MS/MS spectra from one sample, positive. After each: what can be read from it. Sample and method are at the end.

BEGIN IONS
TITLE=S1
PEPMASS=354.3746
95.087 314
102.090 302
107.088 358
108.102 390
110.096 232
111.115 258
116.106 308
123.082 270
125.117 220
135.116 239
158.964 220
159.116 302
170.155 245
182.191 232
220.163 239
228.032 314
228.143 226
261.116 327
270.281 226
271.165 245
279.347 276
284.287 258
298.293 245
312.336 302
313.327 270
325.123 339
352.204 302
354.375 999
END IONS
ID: Tentative composition C23H48NO+. This spectrum alone may not be enough to confirm it. Much of the strong signal is not assigned to this ion. It comes off at 642 s.

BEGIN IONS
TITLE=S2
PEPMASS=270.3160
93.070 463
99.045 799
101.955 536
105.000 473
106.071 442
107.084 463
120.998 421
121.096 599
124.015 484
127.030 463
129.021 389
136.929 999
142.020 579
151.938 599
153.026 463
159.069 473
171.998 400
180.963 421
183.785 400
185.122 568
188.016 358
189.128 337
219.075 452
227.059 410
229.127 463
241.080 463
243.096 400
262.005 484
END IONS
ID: Tentative composition C18H40N+. Much of the strong signal is not assigned to this ion. It comes off at 413 s.

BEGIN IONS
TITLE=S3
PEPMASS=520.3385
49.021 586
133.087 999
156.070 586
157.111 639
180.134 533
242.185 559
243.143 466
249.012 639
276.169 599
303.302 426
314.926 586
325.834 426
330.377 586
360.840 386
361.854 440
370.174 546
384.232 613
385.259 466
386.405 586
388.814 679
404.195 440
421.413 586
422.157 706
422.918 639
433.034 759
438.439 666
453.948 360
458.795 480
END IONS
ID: Tentative composition C22H50NO12+. This scan alone may not settle the call. Much of the strong signal is not assigned to this ion. It comes off at 233 s.

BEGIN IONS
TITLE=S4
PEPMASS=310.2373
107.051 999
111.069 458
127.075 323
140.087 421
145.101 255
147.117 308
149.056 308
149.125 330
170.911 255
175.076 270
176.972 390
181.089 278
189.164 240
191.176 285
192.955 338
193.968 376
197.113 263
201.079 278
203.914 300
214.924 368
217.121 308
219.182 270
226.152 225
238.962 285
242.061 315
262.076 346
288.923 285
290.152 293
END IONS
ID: Tentative composition C18H32NO3+. Much of the strong signal is not assigned to this ion. It comes off at 432 s.

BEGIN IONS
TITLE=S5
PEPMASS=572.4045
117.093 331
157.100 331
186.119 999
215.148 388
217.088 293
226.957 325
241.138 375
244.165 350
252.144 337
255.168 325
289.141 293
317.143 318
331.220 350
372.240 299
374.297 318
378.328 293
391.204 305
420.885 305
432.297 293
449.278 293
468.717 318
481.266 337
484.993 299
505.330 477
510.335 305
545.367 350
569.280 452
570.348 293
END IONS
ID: Tentative composition C27H58NO11+. This spectrum alone may not be enough to confirm it. Much of the strong signal is not assigned to this ion. It comes off at 465 s.

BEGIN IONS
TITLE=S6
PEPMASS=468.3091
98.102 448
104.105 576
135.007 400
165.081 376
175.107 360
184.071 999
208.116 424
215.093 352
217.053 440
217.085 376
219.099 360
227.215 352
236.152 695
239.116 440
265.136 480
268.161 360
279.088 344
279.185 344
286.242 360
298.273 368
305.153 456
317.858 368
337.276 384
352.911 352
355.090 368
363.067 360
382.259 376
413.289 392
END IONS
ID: Tentative composition C22H47NO7P+. It comes off at 370 s.

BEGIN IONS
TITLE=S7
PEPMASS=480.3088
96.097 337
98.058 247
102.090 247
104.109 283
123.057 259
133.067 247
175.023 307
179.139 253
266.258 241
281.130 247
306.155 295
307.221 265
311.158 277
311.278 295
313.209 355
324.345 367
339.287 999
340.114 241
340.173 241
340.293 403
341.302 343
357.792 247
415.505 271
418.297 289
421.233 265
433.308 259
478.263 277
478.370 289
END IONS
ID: Tentative composition C23H47NO7P+. It comes off at 421 s.

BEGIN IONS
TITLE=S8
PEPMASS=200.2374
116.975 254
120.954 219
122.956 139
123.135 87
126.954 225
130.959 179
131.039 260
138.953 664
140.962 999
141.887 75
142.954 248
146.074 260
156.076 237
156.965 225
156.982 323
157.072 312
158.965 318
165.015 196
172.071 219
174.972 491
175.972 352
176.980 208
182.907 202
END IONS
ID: Tentative composition C13H30N+. Much of the strong signal is not assigned to this ion. It comes off at 346 s.

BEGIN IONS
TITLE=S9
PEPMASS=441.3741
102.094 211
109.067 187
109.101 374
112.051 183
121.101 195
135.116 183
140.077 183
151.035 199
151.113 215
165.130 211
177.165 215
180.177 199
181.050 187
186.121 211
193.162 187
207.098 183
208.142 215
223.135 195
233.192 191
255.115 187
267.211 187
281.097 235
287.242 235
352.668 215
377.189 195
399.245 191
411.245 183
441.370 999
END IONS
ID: Tentative composition C30H49O2+. Much of the strong signal is not assigned to this ion. It comes off at 534 s.

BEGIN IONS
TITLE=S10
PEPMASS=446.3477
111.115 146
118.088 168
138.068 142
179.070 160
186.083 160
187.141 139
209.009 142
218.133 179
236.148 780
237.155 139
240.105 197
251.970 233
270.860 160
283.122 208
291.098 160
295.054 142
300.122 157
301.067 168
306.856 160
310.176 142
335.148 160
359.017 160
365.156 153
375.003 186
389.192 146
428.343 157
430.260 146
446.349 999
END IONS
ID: Tentative composition C24H48NO6+. Much of the strong signal is not assigned to this ion. It comes off at 380 s.

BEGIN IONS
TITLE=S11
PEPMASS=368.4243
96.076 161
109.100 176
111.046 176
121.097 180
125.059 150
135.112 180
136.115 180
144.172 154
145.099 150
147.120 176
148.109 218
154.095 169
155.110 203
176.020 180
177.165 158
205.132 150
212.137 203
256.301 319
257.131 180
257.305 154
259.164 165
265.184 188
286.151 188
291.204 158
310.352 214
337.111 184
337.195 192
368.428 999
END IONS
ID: Tentative composition C25H54N+. Much of the strong signal is not assigned to this ion. It comes off at 452 s.

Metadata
The study covers: Acropora, Porites
Instrument: maXis
Material: coral or algae tissue disc
Health: black reef (iron enriched)
Method: maXis qTOF positive mode
Extract: 70% methanol
Data set: Southern Line Islands Coral Interactions metabolome
